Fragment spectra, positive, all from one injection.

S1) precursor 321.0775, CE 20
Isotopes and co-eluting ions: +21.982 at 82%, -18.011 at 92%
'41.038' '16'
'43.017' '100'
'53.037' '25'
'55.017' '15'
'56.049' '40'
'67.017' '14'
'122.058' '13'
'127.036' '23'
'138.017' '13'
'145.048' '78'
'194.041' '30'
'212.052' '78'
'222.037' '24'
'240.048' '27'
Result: The ion is C12H17O10+. A better scan would help confirm this. Estimated probability 0.91. Observed at 3.7 min.
Fragment ions: 41.038 C3H5+; 43.017 C2H3O+; 53.037 C4H5+; 55.017 C3H3O+; 67.017 C4H3O+; 127.036 C6H7O3+; 145.048 C6H9O4+

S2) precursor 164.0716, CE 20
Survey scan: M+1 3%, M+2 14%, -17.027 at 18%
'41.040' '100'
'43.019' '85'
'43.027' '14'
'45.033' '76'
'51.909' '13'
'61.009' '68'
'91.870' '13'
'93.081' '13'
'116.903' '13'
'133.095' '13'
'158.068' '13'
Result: Ion formula probably C6H14NO2S+. A better scan would help confirm this. Estimated probability 0.87. Observed at 3.7 min.
Fragment ions: 41.040 C3H5+; 43.019 C2H3O+; 45.033 C2H5O+; 61.009 C2H5S+

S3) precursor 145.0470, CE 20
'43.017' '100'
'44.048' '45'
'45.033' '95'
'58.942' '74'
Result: Ion formula probably C6H9O4+. A better scan would help confirm this. Estimated probability 0.87. Observed at 3.8 min.
Fragment ions: 43.017 C2H3O+; 45.033 C2H5O+

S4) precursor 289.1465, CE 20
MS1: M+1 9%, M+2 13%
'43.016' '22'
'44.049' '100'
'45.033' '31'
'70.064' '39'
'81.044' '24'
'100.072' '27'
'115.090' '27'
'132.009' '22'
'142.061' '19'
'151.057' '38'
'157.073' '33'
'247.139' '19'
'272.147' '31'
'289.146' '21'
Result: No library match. Formula: undetermined. Mass differences fit C2H2O to 247.139. Small ions: 70.064 C4H8N+, 45.033 C2H5O+, 44.049 C2H6N+, 43.016 C2H3O+. Possible markers: 70.064 (proline immonium). Observed at 3.8 min.

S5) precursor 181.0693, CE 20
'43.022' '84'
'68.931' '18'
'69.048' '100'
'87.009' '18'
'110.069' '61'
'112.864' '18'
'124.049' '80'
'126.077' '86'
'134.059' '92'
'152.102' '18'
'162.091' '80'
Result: Ion formula probably C7H9N4O2+. A better scan would help confirm this. Much of the strong signal is not assigned to this ion. Observed at 3.8 min.

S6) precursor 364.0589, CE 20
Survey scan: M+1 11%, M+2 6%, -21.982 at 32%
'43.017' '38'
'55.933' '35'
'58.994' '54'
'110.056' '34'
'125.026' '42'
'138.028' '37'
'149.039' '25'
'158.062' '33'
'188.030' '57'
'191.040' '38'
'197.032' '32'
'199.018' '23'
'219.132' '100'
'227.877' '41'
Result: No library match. Formula: undetermined. Mass differences fit C6H8O6 to 188.030. Small ions: 43.017 C2H3O+. Observed at 3.8 min.

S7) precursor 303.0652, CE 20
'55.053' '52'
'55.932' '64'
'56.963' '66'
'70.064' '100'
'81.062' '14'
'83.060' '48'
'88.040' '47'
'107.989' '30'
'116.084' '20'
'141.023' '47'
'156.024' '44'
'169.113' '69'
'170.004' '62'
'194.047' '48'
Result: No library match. Formula: undetermined. Small ions: 88.040 C3H6NO2+, 83.060 C4H7N2+, 70.064 C4H8N+, 55.053 C4H7+. Possible markers: 70.064 (proline immonium). Observed at 3.8 min.

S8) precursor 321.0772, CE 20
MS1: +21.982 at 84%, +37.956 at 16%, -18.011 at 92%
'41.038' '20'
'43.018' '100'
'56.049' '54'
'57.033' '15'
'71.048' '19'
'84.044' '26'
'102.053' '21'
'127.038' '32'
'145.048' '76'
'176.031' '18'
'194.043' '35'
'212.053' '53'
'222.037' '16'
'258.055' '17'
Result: The ion is C12H17O10+. A better scan would help confirm this. Estimated probability 0.90. Observed at 3.8 min.
Fragment ions: 41.038 C3H5+; 43.018 C2H3O+; 57.033 C3H5O+; 71.048 C4H7O+; 127.038 C6H7O3+; 145.048 C6H9O4+

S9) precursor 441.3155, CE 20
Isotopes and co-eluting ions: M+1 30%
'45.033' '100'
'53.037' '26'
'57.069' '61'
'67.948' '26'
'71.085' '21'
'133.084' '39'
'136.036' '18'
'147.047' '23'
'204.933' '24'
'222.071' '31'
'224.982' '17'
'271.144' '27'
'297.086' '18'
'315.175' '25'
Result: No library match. Formula: undetermined. Small ions: 71.085 C5H11+, 57.069 C4H9+, 45.033 C2H5O+. Observed at 3.8 min.

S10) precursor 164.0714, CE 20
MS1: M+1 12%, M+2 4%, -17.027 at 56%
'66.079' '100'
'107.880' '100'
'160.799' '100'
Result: Ion formula probably C6H14NO2S+. A better scan would help confirm this. Observed at 3.8 min.

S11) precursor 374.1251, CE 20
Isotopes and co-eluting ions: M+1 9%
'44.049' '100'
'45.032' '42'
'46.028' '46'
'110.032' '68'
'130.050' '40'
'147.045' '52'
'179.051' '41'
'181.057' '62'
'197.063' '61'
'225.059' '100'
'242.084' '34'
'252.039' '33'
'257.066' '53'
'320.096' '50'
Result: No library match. Formula: undetermined. Mass differences fit 3 H2O to 320.096, C5H8O4 to 242.084. Small ions: 45.032 C2H5O+, 44.049 C2H6N+. Observed at 3.8 min.

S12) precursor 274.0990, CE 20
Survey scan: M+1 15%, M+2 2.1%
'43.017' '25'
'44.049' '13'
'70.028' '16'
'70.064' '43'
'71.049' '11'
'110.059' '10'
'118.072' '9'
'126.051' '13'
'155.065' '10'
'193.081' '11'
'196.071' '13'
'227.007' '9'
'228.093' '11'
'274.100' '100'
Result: Ion formula probably C10H16N3O6+. A better scan would help confirm this. Estimated probability 0.75. Observed at 3.7 min.
Fragment ions: 43.017 C2H3O+; 44.049 C2H6N+; 70.028 C3H4NO+; 70.064 C4H8N+; 71.049 C4H7O+; 110.059 C6H8NO+; 155.065 C3H11N2O5+; 193.081 C6H13N2O5+ (C4H3NO lost); 196.071 C8H10N3O3+ (C2H6O3 lost); 274.100 C10H16N3O6+ (precursor)

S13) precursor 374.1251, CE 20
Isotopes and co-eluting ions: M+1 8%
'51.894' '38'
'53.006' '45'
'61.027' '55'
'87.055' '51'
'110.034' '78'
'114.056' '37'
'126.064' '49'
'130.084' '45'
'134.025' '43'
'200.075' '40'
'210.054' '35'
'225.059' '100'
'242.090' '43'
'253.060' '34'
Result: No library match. Formula: undetermined. Small ions: 114.056 C5H8NO2+, 87.055 C3H7N2O+, 61.027 C2H5O2+. Observed at 3.7 min.

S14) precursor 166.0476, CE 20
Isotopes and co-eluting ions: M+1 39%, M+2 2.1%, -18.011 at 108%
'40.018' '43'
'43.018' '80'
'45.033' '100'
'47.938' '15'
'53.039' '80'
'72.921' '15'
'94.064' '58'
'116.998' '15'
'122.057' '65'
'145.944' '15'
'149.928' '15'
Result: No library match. Formula: undetermined. Mass differences fit CO2 to 122.057. Small ions: 53.039 C4H5+, 45.033 C2H5O+, 43.018 C2H3O+, 40.018 C2H2N+. Observed at 3.7 min.

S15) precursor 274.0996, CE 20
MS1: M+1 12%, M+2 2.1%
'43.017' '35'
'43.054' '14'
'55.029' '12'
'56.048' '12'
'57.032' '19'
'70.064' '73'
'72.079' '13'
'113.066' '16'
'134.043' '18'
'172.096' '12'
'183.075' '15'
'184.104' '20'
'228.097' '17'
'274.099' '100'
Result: Ion formula probably C10H16N3O6+. A better scan would help confirm this. Estimated probability 0.77. Observed at 3.7 min.
Fragment ions: 43.017 C2H3O+; 43.054 C3H7+; 55.029 C2H3N2+; 56.048 C3H6N+; 70.064 C4H8N+; 72.079 C4H10N+; 134.043 C4H8NO4+; 172.096 C8H14NO3+; 183.075 C8H11N2O3+ (C2H5NO3 lost); 228.097 C9H14N3O4+ (CH2O2 lost); 274.099 C10H16N3O6+ (precursor)

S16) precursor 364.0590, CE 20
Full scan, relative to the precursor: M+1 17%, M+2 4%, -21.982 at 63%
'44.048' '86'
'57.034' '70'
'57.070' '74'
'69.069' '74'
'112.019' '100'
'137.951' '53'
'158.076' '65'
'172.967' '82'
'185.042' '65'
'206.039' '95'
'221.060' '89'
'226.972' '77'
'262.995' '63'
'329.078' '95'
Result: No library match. Formula: undetermined. Small ions: 69.069 C5H9+, 57.070 C4H9+, 57.034 C3H5O+, 44.048 C2H6N+. Observed at 3.8 min.

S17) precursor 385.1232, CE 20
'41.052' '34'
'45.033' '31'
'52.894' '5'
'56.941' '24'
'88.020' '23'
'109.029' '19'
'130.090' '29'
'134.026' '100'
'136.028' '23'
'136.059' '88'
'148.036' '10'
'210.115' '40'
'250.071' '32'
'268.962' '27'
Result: [M+H]+ of C14H20N6O5S; best candidate, uncertain: S-adenosylhomocysteine, Nc1ncnc2c1ncn2C1OC(CSCCC(N)C(=O)O)C(O)C1O. Likely class: 5'-deoxyribonucleosides. Estimated probability 0.56. Observed at 3.8 min.
Fragment ions: 45.033 C2H5O+; 88.020 C3H6NS+; 134.026 C4H8NO2S+; 136.059 C4H10NO4+
Possible structures for C14H20N6O5S [M+H]+ (probability): S-adenosylhomocysteine, Nc1ncnc2c1ncn2C1OC(CSCCC(N)C(=O)O)C(O)C1O, p=56%; none of these, p=44%

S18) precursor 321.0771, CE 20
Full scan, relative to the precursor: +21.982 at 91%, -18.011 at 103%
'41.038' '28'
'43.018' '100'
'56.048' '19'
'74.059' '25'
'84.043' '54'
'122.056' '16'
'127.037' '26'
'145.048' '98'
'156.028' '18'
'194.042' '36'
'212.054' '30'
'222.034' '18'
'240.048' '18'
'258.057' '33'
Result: Ion formula probably C12H17O10+. A better scan would help confirm this. Estimated probability 0.90. Observed at 3.8 min.
Fragment ions: 41.038 C3H5+; 43.018 C2H3O+; 127.037 C6H7O3+; 145.048 C6H9O4+

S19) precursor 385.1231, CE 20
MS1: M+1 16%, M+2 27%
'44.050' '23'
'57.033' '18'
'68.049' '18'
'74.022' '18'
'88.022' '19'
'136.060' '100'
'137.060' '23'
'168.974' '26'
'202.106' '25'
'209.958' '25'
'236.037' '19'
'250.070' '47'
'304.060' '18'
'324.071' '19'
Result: [M+H]+ of C14H20N6O5S; best candidate, uncertain: S-adenosylhomocysteine, Nc1ncnc2c1ncn2C1OC(CSCCC(N)C(=O)O)C(O)C1O. Estimated probability 0.61. Observed at 3.8 min.
Fragment ions: 44.050 C2H6N+; 57.033 C3H5O+; 68.049 C4H6N+; 88.022 C3H6NS+; 236.037 C11H10NO3S+; 324.071 C12H14N5O4S+ (C2H7NO lost)
Possible structures for C14H20N6O5S [M+H]+ (probability): S-adenosylhomocysteine, Nc1ncnc2c1ncn2C1OC(CSCCC(N)C(=O)O)C(O)C1O, p=61%; none of these, p=39%

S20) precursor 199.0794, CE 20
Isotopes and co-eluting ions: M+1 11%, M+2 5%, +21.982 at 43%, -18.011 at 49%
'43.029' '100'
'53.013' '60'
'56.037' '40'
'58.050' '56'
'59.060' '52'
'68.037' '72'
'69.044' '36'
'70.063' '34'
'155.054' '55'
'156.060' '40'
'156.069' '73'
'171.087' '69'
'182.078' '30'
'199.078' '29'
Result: C7H11N4O3+; most likely C7H10N4O3 as [M+H]+. No structure assigned. A better scan would help confirm this. Estimated probability 0.90. Observed at 3.8 min.
Fragment ions: 53.013 C2HN2+; 59.060 C2H7N2+; 69.044 C3H5N2+; 155.054 C5H7N4O2+ (C2H4O lost); 171.087 C6H11N4O2+ (CO lost)
Possible structures for C7H10N4O3 [M+H]+ (probability): N-(2-amino-4,6-dimethoxypyrimidin-5-yl)formamide, COc1nc(N)nc(OC)c1NC=O, p=9%; 6-Amino-5-(N-methylformylamino)-1-methyluracil, CN(C=O)c1c(N)n(C)c(=O)[nH]c1=O, p=3%; none of these, p=88%

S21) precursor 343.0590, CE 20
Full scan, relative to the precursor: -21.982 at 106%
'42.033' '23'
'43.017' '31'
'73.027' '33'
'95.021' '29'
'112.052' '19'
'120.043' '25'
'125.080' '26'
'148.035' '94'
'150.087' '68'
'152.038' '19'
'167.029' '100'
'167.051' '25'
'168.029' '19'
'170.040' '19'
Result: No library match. Formula: undetermined. Mass differences fit C6H8O6 to 167.029. Small ions: 73.027 C3H5O2+, 43.017 C2H3O+, 42.033 C2H4N+. Observed at 3.8 min.

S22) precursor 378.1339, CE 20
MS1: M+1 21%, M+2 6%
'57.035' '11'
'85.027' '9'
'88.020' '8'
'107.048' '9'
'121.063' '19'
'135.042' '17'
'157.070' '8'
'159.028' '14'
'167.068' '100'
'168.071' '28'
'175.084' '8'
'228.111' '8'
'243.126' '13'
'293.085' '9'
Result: C15H24NO10+; most likely C15H20O10 as [M+NH4]+. No structure assigned. A better scan would help confirm this. Estimated probability 0.74. Observed at 3.8 min.
Fragment ions: 57.035 C3H5O+; 85.027 C4H5O2+; 107.048 C7H7O+; 121.063 C8H9O+; 135.042 C8H7O2+; 159.028 C6H7O5+; 167.068 C9H11O3+; 293.085 C11H17O9+ (C4H7NO lost)

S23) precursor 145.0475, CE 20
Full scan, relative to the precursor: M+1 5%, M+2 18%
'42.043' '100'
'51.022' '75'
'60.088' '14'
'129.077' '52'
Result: Ion formula probably C6H9O4+. A better scan would help confirm this. Much of the strong signal is not assigned to this ion. Observed at 3.8 min.

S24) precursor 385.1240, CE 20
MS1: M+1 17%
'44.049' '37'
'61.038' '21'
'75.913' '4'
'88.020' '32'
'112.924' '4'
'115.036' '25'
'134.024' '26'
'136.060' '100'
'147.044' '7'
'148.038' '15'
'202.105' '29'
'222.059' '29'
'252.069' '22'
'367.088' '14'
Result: Likely S-adenosylhomocysteine, Nc1ncnc2c1ncn2C1OC(CSCCC(N)C(=O)O)C(O)C1O (C14H20N6O5S, [M+H]+). Likely class: 5'-deoxyribonucleosides. Estimated probability 0.84. Observed at 3.8 min.
Fragment ions: 44.049 C2H6N+; 88.020 C3H6NS+; 134.024 C7H4NO2+; 148.038 C8H6NO2+
Possible structures for C14H20N6O5S [M+H]+ (probability): S-adenosylhomocysteine, Nc1ncnc2c1ncn2C1OC(CSCCC(N)C(=O)O)C(O)C1O, p=84%; none of these, p=16%

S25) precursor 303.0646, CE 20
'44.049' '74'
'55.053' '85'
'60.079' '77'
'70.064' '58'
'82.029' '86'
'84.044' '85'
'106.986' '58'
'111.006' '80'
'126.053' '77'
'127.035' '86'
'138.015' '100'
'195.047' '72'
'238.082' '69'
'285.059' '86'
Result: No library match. Formula: undetermined. Mass differences fit C6H8O6 to 127.035. Small ions: 70.064 C4H8N+, 60.079 C3H10N+, 55.053 C4H7+, 44.049 C2H6N+. Possible markers: 70.064 (proline immonium). Observed at 3.8 min.

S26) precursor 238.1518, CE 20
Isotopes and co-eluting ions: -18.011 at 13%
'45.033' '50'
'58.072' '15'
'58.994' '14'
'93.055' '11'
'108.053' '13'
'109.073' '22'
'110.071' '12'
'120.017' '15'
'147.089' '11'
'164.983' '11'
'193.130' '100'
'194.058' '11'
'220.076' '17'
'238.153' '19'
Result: Ion formula probably C12H20N3O2+. A better scan would help confirm this. Estimated probability 0.75. Observed at 3.8 min.
Fragment ions: 45.033 C2H5O+; 108.053 C5H6N3+; 110.071 C5H8N3+; 147.089 C9H11N2+ (C3H9NO2 lost); 193.130 C11H17N2O+ (CH3NO lost); 238.153 C12H20N3O2+ (precursor)

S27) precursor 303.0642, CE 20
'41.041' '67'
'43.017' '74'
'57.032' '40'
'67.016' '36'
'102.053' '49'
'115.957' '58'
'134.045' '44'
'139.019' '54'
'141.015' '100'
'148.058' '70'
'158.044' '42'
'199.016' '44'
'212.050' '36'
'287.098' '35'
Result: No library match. Formula: undetermined. Small ions: 102.053 C4H8NO2+, 57.032 C3H5O+, 43.017 C2H3O+. Observed at 3.8 min.

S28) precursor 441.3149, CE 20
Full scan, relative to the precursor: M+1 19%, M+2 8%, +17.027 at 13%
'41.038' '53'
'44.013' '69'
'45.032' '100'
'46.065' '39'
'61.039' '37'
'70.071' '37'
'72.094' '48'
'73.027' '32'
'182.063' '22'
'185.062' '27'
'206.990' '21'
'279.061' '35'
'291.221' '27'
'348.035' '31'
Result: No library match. Formula: undetermined. Small ions: 73.027 C3H5O2+, 46.065 C2H8N+, 45.032 C2H5O+, 41.038 C3H5+. Observed at 3.8 min.

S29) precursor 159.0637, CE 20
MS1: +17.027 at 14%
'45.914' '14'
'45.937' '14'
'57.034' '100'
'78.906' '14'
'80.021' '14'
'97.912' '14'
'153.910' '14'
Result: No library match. Candidate ion formulas, none certain: C7H11O4+ (score 0.13, explains 31%). Observed at 3.8 min.

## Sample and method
Organism: Homo sapiens
MS platform: Bruker TIMS tof MS
Study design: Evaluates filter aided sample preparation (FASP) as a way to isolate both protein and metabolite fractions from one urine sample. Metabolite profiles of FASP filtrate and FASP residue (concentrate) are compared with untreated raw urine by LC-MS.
Material: urine
Extract: FASP filtrate
Sample: chromatography: Reversed phase; Bruker Intensity Solo 1.8 C18-2 (2.1 × 100 mm 1.8 μm 90 Å); sample source: Urine; factor: Metabolite peak Area
Study: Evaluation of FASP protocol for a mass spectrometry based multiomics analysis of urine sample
